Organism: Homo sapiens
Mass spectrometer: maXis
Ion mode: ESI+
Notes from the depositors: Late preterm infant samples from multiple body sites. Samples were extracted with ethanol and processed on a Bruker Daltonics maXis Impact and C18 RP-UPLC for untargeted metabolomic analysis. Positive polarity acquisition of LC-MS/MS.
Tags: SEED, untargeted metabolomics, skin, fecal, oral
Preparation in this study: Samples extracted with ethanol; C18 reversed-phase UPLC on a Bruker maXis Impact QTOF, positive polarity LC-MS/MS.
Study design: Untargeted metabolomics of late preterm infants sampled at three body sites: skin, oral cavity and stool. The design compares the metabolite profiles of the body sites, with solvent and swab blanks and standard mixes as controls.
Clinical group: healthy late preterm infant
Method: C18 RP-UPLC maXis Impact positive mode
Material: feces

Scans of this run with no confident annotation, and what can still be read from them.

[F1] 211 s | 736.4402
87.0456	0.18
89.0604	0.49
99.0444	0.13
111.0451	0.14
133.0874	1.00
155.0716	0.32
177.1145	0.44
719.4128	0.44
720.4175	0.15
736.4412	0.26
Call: Precursor loses NH3 to 719.4128. Small ions: 89.0604 C4H9O2+, 87.0456 C4H7O2+. Commonly read as 89.0604 (polyethylene glycol unit), though other structures fit. Ranked ion formulas (unconfirmed): C36H67NO12P+ (96% of fragment height); C43H62NO9+ (96% of fragment height).

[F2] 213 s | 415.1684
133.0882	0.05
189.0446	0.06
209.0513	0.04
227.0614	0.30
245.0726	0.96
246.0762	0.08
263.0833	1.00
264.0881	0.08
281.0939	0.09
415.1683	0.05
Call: Tentative composition C30H23O2+. Possibly formed in the source. Some main peaks are unassigned, so the spectrum may be mixed.

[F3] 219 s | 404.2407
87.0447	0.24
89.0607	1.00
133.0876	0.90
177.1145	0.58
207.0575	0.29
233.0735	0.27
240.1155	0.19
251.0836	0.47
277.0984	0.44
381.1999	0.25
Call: Small ions: 89.0607 C4H9O2+, 87.0447 C4H7O2+. Commonly read as 89.0607 (polyethylene glycol unit), though other structures fit.

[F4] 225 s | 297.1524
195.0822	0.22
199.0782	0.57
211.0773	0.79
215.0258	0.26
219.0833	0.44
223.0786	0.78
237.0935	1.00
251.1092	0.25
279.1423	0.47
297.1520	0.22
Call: Likely metal adduct ion.

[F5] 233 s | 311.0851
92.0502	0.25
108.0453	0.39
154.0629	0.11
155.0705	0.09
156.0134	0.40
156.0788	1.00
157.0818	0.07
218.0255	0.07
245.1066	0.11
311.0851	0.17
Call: Tentatively Sulfadimethoxine, COc1cc(NS(=O)(=O)c2ccc(N)cc2)nc(OC)n1 (C12H14N4O4S, [M+H]+). This scan alone may not settle the call.
Peak formulas, by exact mass: m/z 311.0851 C12H15N4O4S+ (precursor) | m/z 245.1066 C12H13N4O2+ | m/z 156.0134 C6H6NO2S+ | m/z 155.0705 C8H11O3+ | m/z 108.0453 C6H6NO+ | m/z 92.0502 C6H6N+
Candidates for C12H14N4O4S [M+H]+, with the chance of each: 0.57 Sulfadimethoxine, COc1cc(NS(=O)(=O)c2ccc(N)cc2)nc(OC)n1 | 0.07 sulphamoprine, COc1cc(OC)nc(NS(=O)(=O)c2ccc(N)cc2)n1 | 0.04 Sulfadoxine, COc1ncnc(NS(=O)(=O)c2ccc(N)cc2)c1OC | 0.32 not listed

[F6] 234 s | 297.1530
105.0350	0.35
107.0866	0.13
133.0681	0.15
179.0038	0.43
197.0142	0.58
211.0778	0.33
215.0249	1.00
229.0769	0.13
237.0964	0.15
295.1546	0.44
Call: Likely metal adduct ion. This scan alone may not settle the call.

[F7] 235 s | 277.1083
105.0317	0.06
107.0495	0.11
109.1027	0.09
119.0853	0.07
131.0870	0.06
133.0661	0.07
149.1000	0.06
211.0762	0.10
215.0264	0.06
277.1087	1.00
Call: Tentative composition C15H17O5+.
Peak formulas, by exact mass: m/z 277.1087 C15H17O5+ (precursor) | m/z 211.0762 C14H11O2+ | m/z 133.0661 C9H9O+ | m/z 131.0870 C10H11+ | m/z 119.0853 C9H11+ | m/z 109.1027 C8H13+ | m/z 107.0495 C7H7O+
Candidates for C15H16O5 [M+H]+, with the chance of each: 0.10 CC1C(=O)CCC2=CC(=O)C3(C4(C=O)CO4)OC3C21C | 0.90 not listed

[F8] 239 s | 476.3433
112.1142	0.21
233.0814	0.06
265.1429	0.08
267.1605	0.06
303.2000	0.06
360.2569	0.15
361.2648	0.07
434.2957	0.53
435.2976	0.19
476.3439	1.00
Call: Precursor loses C3H6 to 434.2957. Small ions: 112.1142 C7H14N+. Ranked ion formulas (unconfirmed): C28H46NO5+ (86% of fragment height).

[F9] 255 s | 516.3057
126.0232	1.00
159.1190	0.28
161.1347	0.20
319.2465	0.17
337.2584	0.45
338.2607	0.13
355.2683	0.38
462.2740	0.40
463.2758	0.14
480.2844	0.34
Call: [M+H]+ of C26H45NO7S, probably taurohyocholic acid, CC(CCC(=O)NCCS(=O)(=O)O)C1CCC2C3C(O)C(O)C4CC(O)CCC4(C)C3CCC12C.
Peak formulas, by exact mass: m/z 480.2844 C26H42NO5S+ | m/z 462.2740 C26H40NO4S+ | m/z 126.0232 C2H8NO3S+
Candidates for C26H45NO7S [M+H]+, with the chance of each: 0.74 taurohyocholic acid, CC(CCC(=O)NCCS(=O)(=O)O)C1CCC2C3C(O)C(O)C4CC(O)CCC4(C)C3CCC12C | 0.26 not listed

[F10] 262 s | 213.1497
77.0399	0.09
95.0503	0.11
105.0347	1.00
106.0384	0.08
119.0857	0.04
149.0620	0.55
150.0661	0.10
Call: Tentative composition C12H21O3+. This spectrum alone may not be enough to confirm it.
Peak formulas, by exact mass: m/z 105.0347 C7H5O+ | m/z 95.0503 C6H7O+ | m/z 77.0399 C6H5+

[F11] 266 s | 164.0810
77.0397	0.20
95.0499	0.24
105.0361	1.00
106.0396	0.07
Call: Tentative composition C10H11O2+. What was isolated is the M+1 isotope of that ion.

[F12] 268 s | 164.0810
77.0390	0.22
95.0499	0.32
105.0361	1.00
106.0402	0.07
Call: Tentative composition C10H11O2+. What was isolated is the M+1 isotope of that ion.

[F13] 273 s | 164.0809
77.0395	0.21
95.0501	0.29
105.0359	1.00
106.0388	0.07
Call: The ion is C10H11O2+. What was isolated is the M+1 isotope of that ion.

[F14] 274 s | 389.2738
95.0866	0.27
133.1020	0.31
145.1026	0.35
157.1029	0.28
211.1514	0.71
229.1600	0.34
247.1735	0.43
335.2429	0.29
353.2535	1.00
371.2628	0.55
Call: The ion is C24H37O4+.
Peak formulas, by exact mass: m/z 371.2628 C24H35O3+ | m/z 229.1600 C16H21O+ | m/z 211.1514 C16H19+ | m/z 157.1029 C12H13+ | m/z 145.1026 C11H13+ | m/z 133.1020 C10H13+ | m/z 95.0866 C7H11+

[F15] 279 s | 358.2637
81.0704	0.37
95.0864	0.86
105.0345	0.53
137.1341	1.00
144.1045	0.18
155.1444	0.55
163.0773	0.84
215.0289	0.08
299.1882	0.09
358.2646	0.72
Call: Tentative composition C19H36NO5+. This scan alone may not settle the call.
Peak formulas, by exact mass: m/z 358.2646 C19H36NO5+ (precursor) | m/z 299.1882 C16H27O5+ | m/z 163.0773 C10H11O2+ | m/z 155.1444 C10H19O+ | m/z 137.1341 C10H17+ | m/z 105.0345 C7H5O+ | m/z 95.0864 C7H11+ | m/z 81.0704 C6H9+

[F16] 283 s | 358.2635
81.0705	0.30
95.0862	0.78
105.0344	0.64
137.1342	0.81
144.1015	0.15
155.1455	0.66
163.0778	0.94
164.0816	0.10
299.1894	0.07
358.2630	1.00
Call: C19H36NO5+; most likely C19H35NO5 as [M+H]+. No structure assigned.
Peak formulas, by exact mass: m/z 358.2630 C19H36NO5+ (precursor) | m/z 299.1894 C16H27O5+ | m/z 163.0778 C10H11O2+ | m/z 155.1455 C10H19O+ | m/z 144.1015 C7H14NO2+ | m/z 137.1342 C10H17+ | m/z 105.0344 C7H5O+ | m/z 95.0862 C7H11+ | m/z 81.0705 C6H9+

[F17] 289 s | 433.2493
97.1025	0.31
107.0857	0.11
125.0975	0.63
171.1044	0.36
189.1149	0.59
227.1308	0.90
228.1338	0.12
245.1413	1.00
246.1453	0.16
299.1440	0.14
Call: Tentative composition C21H37O9+.
Peak formulas, by exact mass: m/z 245.1413 C12H21O5+ | m/z 227.1308 C12H19O4+ | m/z 189.1149 C9H17O4+ | m/z 125.0975 C8H13O+ | m/z 107.0857 C8H11+ | m/z 97.1025 C7H13+

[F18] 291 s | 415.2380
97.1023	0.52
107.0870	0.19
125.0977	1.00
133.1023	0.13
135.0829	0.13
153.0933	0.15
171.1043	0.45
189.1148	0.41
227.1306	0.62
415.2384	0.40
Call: Tentative composition C21H35O8+.
Peak formulas, by exact mass: m/z 415.2384 C21H35O8+ (precursor) | m/z 227.1306 C12H19O4+ | m/z 189.1148 C9H17O4+ | m/z 171.1043 C9H15O3+ | m/z 153.0933 C9H13O2+ | m/z 135.0829 C9H11O+ | m/z 133.1023 C10H13+ | m/z 125.0977 C8H13O+ | m/z 107.0870 C8H11+ | m/z 97.1023 C7H13+

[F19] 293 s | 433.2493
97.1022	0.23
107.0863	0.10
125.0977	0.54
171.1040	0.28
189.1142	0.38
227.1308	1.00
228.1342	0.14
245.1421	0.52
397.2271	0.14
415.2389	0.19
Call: Tentative composition C21H37O9+.
Peak formulas, by exact mass: m/z 415.2389 C21H35O8+ | m/z 397.2271 C21H33O7+ | m/z 245.1421 C12H21O5+ | m/z 227.1308 C12H19O4+ | m/z 189.1142 C9H17O4+ | m/z 171.1040 C9H15O3+ | m/z 125.0977 C8H13O+ | m/z 107.0863 C8H11+ | m/z 97.1022 C7H13+

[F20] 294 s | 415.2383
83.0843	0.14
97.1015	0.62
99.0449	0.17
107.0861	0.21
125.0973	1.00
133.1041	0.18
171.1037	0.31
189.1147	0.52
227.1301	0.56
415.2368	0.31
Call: Tentative composition C21H35O8+.
Peak formulas, by exact mass: m/z 415.2368 C21H35O8+ (precursor) | m/z 227.1301 C12H19O4+ | m/z 189.1147 C9H17O4+ | m/z 171.1037 C9H15O3+ | m/z 125.0973 C8H13O+ | m/z 107.0861 C8H11+ | m/z 99.0449 C5H7O2+ | m/z 97.1015 C7H13+ | m/z 83.0843 C6H11+

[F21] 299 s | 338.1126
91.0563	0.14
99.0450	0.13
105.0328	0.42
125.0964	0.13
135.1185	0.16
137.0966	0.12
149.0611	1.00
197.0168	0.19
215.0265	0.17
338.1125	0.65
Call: Small ions: 135.1185 C10H15+. Ranked ion formulas (unconfirmed): C14H22NNaO5P+ (100% of fragment height).

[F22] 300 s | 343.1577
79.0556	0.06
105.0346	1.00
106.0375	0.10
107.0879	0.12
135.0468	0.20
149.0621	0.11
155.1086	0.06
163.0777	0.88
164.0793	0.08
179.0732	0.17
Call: [M+H]+ of C20H22O5; a weak lead is Di(propylene glycol) dibenzoate, CC(COCC(C)OC(=O)c1ccccc1)OC(=O)c1ccccc1 or something close to it. This scan alone may not settle the call.
Peak formulas, by exact mass: m/z 179.0732 C10H11O3+ | m/z 163.0777 C10H11O2+ | m/z 155.1086 C9H15O2+ | m/z 149.0621 C9H9O2+ | m/z 105.0346 C7H5O+ | m/z 79.0556 C6H7+
Candidates for C20H22O5 [M+H]+, with the chance of each: 0.44 Di(propylene glycol) dibenzoate, CC(COCC(C)OC(=O)c1ccccc1)OC(=O)c1ccccc1 | 0.20 3-(3-benzoyloxypropoxy)propyl benzoate, O=C(OCCCOCCCOC(=O)c1ccccc1)c1ccccc1 | 0.11 2-(2-benzoyloxypropoxy)propyl benzoate, CC(COC(=O)c1ccccc1)OCC(C)OC(=O)c1ccccc1 | 0.10 3-(2-benzoyloxypropoxy)propyl benzoate, CC(COCCCOC(=O)c1ccccc1)OC(=O)c1ccccc1 | 0.15 not listed

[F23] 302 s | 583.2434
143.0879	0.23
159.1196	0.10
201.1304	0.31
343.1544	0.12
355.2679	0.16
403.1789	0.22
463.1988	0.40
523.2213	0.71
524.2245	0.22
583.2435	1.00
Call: Tentative composition C26H40NaO13+.
Peak formulas, by exact mass: m/z 583.2435 C26H40NaO13+ (precursor) | m/z 343.1544 C18H24NaO5+ | m/z 201.1304 C14H17O+ | m/z 143.0879 C11H11+

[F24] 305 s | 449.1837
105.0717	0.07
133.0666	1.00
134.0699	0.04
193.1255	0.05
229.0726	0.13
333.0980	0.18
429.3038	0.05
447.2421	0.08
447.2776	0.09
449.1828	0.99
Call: Tentative composition C21H30NaO9+. This scan alone may not settle the call.
Peak formulas, by exact mass: m/z 449.1828 C21H30NaO9+ (precursor) | m/z 333.0980 C15H18NaO7+ | m/z 229.0726 C10H13O6+ | m/z 133.0666 C9H9O+ | m/z 105.0717 C8H9+

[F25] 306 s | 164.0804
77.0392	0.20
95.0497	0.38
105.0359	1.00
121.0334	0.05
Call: Tentative composition C10H11O2+. What was isolated is the M+1 isotope of that ion.

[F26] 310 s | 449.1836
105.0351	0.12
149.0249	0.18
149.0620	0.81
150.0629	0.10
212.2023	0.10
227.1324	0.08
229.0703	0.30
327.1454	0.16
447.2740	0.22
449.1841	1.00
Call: Tentative composition C21H30NaO9+.
Peak formulas, by exact mass: m/z 449.1841 C21H30NaO9+ (precursor) | m/z 149.0620 C9H9O2+ | m/z 149.0249 C8H5O3+ | m/z 105.0351 C7H5O+

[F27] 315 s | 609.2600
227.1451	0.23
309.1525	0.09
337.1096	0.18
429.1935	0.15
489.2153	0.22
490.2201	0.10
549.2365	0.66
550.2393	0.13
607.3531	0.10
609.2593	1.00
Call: C28H42NaO13+; most likely C28H42O13 as [M+Na]+. No structure assigned. This scan alone may not settle the call.
Peak formulas, by exact mass: m/z 609.2593 C28H42NaO13+ (precursor) | m/z 429.1935 C22H30NaO7+ | m/z 337.1096 C11H22NaO10+ | m/z 227.1451 C16H19O+

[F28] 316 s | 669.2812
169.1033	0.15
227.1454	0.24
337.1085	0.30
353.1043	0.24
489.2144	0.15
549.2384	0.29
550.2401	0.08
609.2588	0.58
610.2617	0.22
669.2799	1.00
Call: Tentative composition C30H46NaO15+.
Peak formulas, by exact mass: m/z 669.2799 C30H46NaO15+ (precursor) | m/z 489.2144 C24H34NaO9+ | m/z 227.1454 C16H19O+ | m/z 169.1033 C13H13+

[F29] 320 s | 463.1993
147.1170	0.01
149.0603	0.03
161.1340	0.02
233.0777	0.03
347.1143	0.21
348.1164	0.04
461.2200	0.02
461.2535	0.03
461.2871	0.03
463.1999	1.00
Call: Tentative composition C22H32NaO9+. This scan alone may not settle the call.
Peak formulas, by exact mass: m/z 463.1999 C22H32NaO9+ (precursor) | m/z 347.1143 C16H20NaO7+ | m/z 233.0777 C11H14NaO4+ | m/z 161.1340 C12H17+ | m/z 149.0603 C9H9O2+ | m/z 147.1170 C11H15+

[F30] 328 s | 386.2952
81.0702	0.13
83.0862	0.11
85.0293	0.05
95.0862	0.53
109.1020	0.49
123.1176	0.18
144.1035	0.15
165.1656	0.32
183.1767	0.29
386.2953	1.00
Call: C21H40NO5+; most likely C21H39NO5 as [M+H]+. No structure assigned.
Peak formulas, by exact mass: m/z 386.2953 C21H40NO5+ (precursor) | m/z 183.1767 C12H23O+ | m/z 165.1656 C12H21+ | m/z 144.1035 C7H14NO2+ | m/z 123.1176 C9H15+ | m/z 109.1020 C8H13+ | m/z 95.0862 C7H11+ | m/z 85.0293 C4H5O2+ | m/z 83.0862 C6H11+ | m/z 81.0702 C6H9+

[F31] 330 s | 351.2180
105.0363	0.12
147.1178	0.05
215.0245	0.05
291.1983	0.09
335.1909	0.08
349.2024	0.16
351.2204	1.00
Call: The ion is C20H31O5+. This scan alone may not settle the call.

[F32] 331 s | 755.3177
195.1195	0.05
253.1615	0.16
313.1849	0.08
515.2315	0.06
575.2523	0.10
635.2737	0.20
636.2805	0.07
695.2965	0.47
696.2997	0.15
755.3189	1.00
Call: Tentative composition C34H52NaO17+.
Peak formulas, by exact mass: m/z 755.3189 C34H52NaO17+ (precursor) | m/z 253.1615 C18H21O+ | m/z 195.1195 C15H15+

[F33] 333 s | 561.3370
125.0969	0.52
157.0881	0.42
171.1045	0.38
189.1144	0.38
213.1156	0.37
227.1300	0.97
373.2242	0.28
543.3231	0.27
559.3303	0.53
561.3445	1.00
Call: Ranked ion formulas (unconfirmed): C27H49N2O10+ (95% of fragment height).

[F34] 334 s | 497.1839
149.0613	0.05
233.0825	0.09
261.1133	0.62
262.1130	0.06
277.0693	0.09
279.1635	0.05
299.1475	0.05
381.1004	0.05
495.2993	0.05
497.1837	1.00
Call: C25H30NaO9+; most likely C25H30O9 as [M+Na]+. No structure assigned. This scan alone may not settle the call.
Peak formulas, by exact mass: m/z 497.1837 C25H30NaO9+ (precursor) | m/z 381.1004 C19H18NaO7+ | m/z 279.1635 C16H23O4+ | m/z 233.0825 C13H13O4+ | m/z 149.0613 C9H9O2+
